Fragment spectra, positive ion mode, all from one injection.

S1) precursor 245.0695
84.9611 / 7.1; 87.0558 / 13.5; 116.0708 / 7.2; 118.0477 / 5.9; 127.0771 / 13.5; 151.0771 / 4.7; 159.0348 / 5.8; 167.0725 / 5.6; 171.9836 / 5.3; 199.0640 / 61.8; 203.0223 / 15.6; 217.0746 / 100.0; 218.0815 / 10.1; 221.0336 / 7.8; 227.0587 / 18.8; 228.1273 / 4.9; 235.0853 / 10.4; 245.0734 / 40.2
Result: Reads as metal adduct ion. This scan alone may not settle the call. Elutes at 55 s.

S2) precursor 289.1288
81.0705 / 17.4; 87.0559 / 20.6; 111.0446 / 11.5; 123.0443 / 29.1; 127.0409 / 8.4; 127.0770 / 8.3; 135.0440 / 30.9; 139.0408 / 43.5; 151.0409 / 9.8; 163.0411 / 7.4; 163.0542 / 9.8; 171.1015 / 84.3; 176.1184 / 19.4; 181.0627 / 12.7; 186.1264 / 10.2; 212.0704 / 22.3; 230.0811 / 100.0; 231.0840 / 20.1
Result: Small ions: 123.0443 C7H7O2+, 111.0446 C6H7O2+, 87.0559 C3H7N2O+, 81.0705 C6H9+. Elutes at 48 s.

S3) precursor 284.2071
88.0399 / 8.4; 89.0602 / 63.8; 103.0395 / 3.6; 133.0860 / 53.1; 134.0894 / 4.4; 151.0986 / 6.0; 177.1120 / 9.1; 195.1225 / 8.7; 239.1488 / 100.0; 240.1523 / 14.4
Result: Tentatively 3,6,9,12,15-Pentaoxaheptadecan-1-ol, CCOCCOCCOCCOCCOCCO (C12H26O6, [M+NH4]+). Elutes at 47 s.
Peak formulas, by exact mass: m/z 89.0602 C4H9O2+; m/z 195.1225 C8H19O5+ loss of C4H11NO; m/z 239.1488 C10H23O6+ loss of C2H7N
Possible structures for C12H26O6 [M+NH4]+ (probability): 3,6,9,12,15-Pentaoxaheptadecan-1-ol, CCOCCOCCOCCOCCOCCO (0.55); none of these (0.45)

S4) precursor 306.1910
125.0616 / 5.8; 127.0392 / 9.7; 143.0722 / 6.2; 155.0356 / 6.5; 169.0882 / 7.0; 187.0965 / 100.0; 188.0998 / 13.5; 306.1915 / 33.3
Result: Tentative formulas, best first: C14H28NO6+ (score 0.27, explains 33%). Elutes at 48 s.

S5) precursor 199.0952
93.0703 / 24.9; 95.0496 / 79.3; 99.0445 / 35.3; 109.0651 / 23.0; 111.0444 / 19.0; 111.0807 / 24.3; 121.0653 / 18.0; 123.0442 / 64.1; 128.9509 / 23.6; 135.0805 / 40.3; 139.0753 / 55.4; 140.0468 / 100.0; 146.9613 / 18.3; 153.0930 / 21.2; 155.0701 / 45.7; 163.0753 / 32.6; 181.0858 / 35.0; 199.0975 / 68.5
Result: Losses from the precursor: H2O to 181.0858, 2 H2O to 163.0753, C2H4O2 to 139.0753, CH2O2 + H2O to 135.0805. Small ions: 135.0805 C9H11O+, 123.0442 C7H7O2+, 121.0653 C8H9O+, 111.0807 C7H11O+, 111.0444 C6H7O2+, 109.0651 C7H9O+, 99.0445 C5H7O2+, 95.0496 C6H7O+, 93.0703 C7H9+. Elutes at 50 s.

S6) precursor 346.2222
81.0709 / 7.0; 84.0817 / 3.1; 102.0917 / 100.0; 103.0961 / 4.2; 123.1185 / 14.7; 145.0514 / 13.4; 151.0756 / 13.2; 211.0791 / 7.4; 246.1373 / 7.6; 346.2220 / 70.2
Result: Ion formula probably C17H32NO6+. This spectrum alone may not be enough to confirm it. Elutes at 48 s.
Peak formulas, by exact mass: m/z 81.0709 C6H9+; m/z 102.0917 C5H12NO+; m/z 151.0756 C9H11O2+; m/z 346.2220 C17H32NO6+ precursor
Possible structures for C17H31NO6 [M+H]+ (probability): CC1(C)CC(O)CC(C)(C)N1CCOC(=O)CCC(=O)OCCO (in silico) (0.12); COC(=O)CC(OCCN1C(C)(C)CC(O)CC1(C)C)C(=O)OC (0.04); none of these (0.84)

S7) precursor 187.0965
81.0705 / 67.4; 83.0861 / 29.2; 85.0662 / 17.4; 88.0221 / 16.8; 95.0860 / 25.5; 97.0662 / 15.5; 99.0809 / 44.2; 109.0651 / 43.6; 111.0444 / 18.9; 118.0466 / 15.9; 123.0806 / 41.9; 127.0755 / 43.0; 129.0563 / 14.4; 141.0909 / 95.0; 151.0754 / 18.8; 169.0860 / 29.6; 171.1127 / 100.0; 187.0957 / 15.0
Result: Likely formula C9H14O4 ([M+H]+, ion C9H15O4+). Elutes at 57 s.
Peak formulas, by exact mass: m/z 81.0705 C6H9+; m/z 83.0861 C6H11+; m/z 95.0860 C7H11+ loss of C2H4O4; m/z 99.0809 C6H11O+ loss of C3H4O3; m/z 109.0651 C7H9O+ loss of C2H6O3; m/z 111.0444 C6H7O2+ loss of C3H8O2; m/z 123.0806 C8H11O+ loss of CH2O2 + H2O; m/z 127.0755 C7H11O2+ loss of C2H4O2; m/z 141.0909 C8H13O2+ loss of CH2O2; m/z 151.0754 C9H11O2+ loss of 2 H2O; m/z 169.0860 C9H13O3+ loss of H2O; m/z 187.0957 C9H15O4+ precursor

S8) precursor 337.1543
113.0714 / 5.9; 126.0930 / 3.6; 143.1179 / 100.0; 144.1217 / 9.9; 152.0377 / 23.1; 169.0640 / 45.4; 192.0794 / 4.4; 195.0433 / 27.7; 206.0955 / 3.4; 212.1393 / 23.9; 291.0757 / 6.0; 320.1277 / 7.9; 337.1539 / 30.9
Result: Tentative formulas, best first: C12H25N4O5S+ (score 0.78, explains 70%). Top candidate: [M+H]+ of C12H24N4O5S. Under C12H25N4O5S+: fragments: 320.1277 C12H22N3O5S+, 212.1393 C10H18N3O2+, 195.0433 C5H11N2O4S+, 169.0640 C4H13N2O3S+, 152.0377 C4H10NO3S+, 143.1179 C7H15N2O+, 113.0714 C5H9N2O+. Elutes at 61 s.

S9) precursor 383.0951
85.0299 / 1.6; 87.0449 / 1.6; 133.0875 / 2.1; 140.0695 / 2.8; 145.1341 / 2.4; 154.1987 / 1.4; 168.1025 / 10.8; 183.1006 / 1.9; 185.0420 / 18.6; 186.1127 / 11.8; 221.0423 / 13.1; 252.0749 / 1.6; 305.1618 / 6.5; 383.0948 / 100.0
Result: Likely formula C15H20O10 ([M+Na]+, ion C15H20NaO10+). Elutes at 59 s.

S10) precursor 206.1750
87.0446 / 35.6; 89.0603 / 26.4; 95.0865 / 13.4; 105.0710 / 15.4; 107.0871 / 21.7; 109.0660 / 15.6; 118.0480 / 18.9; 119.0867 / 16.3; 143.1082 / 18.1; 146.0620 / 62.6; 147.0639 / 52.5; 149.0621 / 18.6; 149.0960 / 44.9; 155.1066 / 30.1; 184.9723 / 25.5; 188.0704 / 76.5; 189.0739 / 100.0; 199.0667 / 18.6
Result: Ion formula probably C10H24NO3+. Some main peaks are unassigned, so the spectrum may be mixed. Elutes at 61 s.

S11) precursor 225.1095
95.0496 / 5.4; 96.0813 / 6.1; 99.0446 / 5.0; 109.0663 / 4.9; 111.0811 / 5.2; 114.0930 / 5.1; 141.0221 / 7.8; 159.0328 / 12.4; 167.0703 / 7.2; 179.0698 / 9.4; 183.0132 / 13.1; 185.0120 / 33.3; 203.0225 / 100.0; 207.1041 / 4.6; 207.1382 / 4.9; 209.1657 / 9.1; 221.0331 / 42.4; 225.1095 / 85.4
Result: Likely formula C10H18O4 ([M+Na]+, ion C10H18NaO4+). Some main peaks are unassigned, so the spectrum may be mixed. Elutes at 54 s.

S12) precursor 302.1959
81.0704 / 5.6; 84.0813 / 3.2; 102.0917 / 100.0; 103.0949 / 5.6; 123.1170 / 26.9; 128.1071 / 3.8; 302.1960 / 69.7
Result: Tentatively CC1(C)CC(OC(=O)CCC(=O)O)CC(C)(C)N1CCO (C15H27NO5, [M+H]+). Elutes at 52 s.
Peak formulas, by exact mass: m/z 81.0704 C6H9+; m/z 102.0917 C5H12NO+; m/z 123.1170 C9H15+; m/z 302.1960 C15H28NO5+ precursor
Possible structures for C15H27NO5 [M+H]+ (probability): CC1(C)CC(OC(=O)CCC(=O)O)CC(C)(C)N1CCO (0.66); CC1(C)CC(O)CC(C)(C)N1CCOC(=O)CCC(=O)O (0.05); CCON1C(C)(C)CC(OC(=O)CCC(=O)O)CC1(C)C (0.04); CC(O)N1C(C)(C)CC(OC(=O)CCC(=O)O)CC1(C)C (0.03); none of these (0.22)

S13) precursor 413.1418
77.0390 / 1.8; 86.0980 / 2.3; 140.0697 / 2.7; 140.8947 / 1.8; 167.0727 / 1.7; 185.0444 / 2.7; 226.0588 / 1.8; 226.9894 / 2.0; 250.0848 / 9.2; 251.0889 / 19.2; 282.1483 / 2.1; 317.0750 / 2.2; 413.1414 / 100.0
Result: Losses from the precursor: C6H10O5 to 251.0889. Small ions: 77.0390 C6H5+. Elutes at 48 s.

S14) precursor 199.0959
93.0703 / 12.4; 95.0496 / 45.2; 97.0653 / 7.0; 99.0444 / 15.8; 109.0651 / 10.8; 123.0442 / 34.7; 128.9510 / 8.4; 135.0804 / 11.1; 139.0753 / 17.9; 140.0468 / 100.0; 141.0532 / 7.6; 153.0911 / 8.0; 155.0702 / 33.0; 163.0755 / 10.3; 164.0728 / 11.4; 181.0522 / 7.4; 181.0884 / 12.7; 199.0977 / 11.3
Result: Likely formula C10H14O4 ([M+H]+, ion C10H15O4+). This scan alone may not settle the call. Elutes at 56 s.
Peak formulas, by exact mass: m/z 93.0703 C7H9+; m/z 95.0496 C6H7O+; m/z 97.0653 C6H9O+; m/z 99.0444 C5H7O2+; m/z 109.0651 C7H9O+ loss of C3H6O3; m/z 123.0442 C7H7O2+ loss of C3H8O2; m/z 135.0804 C9H11O+ loss of CH2O2 + H2O; m/z 139.0753 C8H11O2+ loss of C2H4O2; m/z 140.0468 C7H8O3+•; m/z 153.0911 C9H13O2+ loss of CH2O2; m/z 155.0702 C8H11O3+ loss of C2H4O; m/z 163.0755 C10H11O2+ loss of 2 H2O; m/z 199.0977 C10H15O4+ precursor

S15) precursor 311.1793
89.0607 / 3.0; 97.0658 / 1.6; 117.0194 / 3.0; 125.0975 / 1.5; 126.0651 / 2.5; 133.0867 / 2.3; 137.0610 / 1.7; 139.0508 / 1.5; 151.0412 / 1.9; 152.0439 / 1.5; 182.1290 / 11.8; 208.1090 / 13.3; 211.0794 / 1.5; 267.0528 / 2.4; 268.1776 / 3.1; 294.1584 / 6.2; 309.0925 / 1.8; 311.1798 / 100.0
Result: Small ions: 139.0508 C6H7N2O2+. Elutes at 53 s.

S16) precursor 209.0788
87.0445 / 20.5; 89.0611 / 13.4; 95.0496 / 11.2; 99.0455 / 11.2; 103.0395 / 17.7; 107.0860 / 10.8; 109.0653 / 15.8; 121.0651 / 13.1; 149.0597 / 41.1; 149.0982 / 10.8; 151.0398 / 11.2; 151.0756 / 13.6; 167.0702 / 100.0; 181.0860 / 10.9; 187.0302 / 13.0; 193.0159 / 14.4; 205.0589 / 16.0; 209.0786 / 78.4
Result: Likely formula C9H14O4 ([M+Na]+, ion C9H14NaO4+). This ion alone may not settle the call. Elutes at 56 s.
Peak formulas, by exact mass: m/z 87.0445 C4H7O2+; m/z 95.0496 C6H7O+; m/z 103.0395 C4H7O3+; m/z 107.0860 C8H11+; m/z 109.0653 C7H9O+; m/z 121.0651 C8H9O+ loss of CH5NaO3; m/z 149.0597 C9H9O2+ loss of H5NaO2; m/z 151.0756 C9H11O2+ loss of H3NaO2; m/z 167.0702 C9H11O3+ loss of H3NaO; m/z 209.0786 C9H14NaO4+ precursor

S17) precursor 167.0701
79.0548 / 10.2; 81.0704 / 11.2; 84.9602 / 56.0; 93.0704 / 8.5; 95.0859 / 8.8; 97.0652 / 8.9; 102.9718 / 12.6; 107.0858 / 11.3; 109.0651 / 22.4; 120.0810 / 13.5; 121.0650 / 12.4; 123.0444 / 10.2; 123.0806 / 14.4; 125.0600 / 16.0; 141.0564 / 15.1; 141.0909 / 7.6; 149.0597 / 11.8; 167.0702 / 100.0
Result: Losses from the precursor: H2O to 149.0597, C2H2O to 125.0600, CO2 to 123.0806, CH2O2 to 121.0650. Small ions: 125.0600 C7H9O2+, 123.0806 C8H11O+, 123.0444 C7H7O2+, 121.0650 C8H9O+, 109.0651 C7H9O+, 107.0858 C8H11+, 97.0652 C6H9O+, 95.0859 C7H11+, 93.0704 C7H9+, 81.0704 C6H9+, 79.0548 C6H7+. Elutes at 51 s.

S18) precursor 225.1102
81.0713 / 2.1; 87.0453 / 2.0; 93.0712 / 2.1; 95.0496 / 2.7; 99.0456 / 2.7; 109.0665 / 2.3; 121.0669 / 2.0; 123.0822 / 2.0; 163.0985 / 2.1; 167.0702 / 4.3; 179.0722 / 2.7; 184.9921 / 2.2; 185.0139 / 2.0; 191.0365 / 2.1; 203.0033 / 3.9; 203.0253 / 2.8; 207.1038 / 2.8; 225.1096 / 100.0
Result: Ion formula probably C10H18NaO4+. This scan alone may not settle the call. Elutes at 48 s.

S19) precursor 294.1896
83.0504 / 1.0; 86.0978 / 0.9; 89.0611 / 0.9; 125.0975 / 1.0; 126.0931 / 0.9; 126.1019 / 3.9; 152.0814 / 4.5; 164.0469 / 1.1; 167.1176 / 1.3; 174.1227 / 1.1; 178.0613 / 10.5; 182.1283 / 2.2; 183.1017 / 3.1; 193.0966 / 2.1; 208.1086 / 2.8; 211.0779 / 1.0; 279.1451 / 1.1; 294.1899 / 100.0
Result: Not annotated. Elutes at 59 s.

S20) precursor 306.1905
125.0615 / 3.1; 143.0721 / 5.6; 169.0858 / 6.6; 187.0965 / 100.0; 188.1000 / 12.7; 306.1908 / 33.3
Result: Tentative formulas, best first: C14H28NO6+ (score 0.26, explains 33%). Elutes at 55 s.

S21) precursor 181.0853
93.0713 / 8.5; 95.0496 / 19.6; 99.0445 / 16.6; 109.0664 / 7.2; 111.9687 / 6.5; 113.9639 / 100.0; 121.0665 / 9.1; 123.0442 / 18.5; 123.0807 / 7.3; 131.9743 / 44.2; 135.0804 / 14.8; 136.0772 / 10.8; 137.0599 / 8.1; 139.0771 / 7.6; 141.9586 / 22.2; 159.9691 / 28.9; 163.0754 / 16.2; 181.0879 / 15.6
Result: The ion is C10H13O3+. This scan alone may not settle the call. Some main peaks are unassigned, so the spectrum may be mixed. Elutes at 50 s.

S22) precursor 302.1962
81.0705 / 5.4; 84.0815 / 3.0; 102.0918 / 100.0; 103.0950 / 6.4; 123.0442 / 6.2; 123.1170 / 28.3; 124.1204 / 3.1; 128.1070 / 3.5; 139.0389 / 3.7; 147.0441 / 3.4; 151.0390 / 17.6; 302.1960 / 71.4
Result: [M+H]+ of C15H27NO5, probably CC1(C)CC(OC(=O)CCC(=O)O)CC(C)(C)N1CCO. Elutes at 46 s.
Peak formulas, by exact mass: m/z 81.0705 C6H9+; m/z 102.0918 C5H12NO+; m/z 123.0442 C7H7O2+; m/z 123.1170 C9H15+; m/z 151.0390 C8H7O3+; m/z 302.1960 C15H28NO5+ precursor
Possible structures for C15H27NO5 [M+H]+ (probability): CC1(C)CC(OC(=O)CCC(=O)O)CC(C)(C)N1CCO (0.71); none of these (0.29)

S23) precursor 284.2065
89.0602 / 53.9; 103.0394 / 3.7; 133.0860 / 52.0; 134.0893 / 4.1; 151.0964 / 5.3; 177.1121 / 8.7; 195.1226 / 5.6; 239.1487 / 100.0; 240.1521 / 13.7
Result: Tentatively 3,6,9,12,15-Pentaoxaheptadecan-1-ol, CCOCCOCCOCCOCCOCCO (C12H26O6, [M+NH4]+). Class: Organooxygen compounds. Elutes at 53 s.
Peak formulas, by exact mass: m/z 89.0602 C4H9O2+; m/z 151.0964 C6H15O4+; m/z 195.1226 C8H19O5+ loss of C4H11NO; m/z 239.1487 C10H23O6+ loss of C2H7N
Possible structures for C12H26O6 [M+NH4]+ (probability): 3,6,9,12,15-Pentaoxaheptadecan-1-ol, CCOCCOCCOCCOCCOCCO (0.55); none of these (0.45)

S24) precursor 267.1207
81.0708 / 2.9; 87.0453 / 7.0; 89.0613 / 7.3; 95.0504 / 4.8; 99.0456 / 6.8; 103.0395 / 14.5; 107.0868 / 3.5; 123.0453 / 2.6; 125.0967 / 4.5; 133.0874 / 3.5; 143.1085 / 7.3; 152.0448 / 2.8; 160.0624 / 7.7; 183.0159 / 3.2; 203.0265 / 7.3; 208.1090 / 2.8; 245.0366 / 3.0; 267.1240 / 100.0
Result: Small ions: 160.0624 C7H6N5+, 125.0967 C8H13O+, 103.0395 C4H7O3+. Elutes at 60 s.

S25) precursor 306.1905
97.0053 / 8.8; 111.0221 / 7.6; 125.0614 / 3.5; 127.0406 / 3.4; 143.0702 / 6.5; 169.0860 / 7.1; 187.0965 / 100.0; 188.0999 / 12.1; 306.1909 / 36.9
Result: Small ions: 143.0702 C7H11O3+. Tentative formulas, best first: C14H28NO6+ (score 0.15, explains 30%). Elutes at 60 s.

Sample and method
Source: Homo sapiens
MS platform: Q Exactive
Preparation in this study: Swab extracts analysed by LC-MS/MS on a Q Exactive.
Study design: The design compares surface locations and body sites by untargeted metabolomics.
Material: skin swab
Dataset: MS Human habitat Group 3
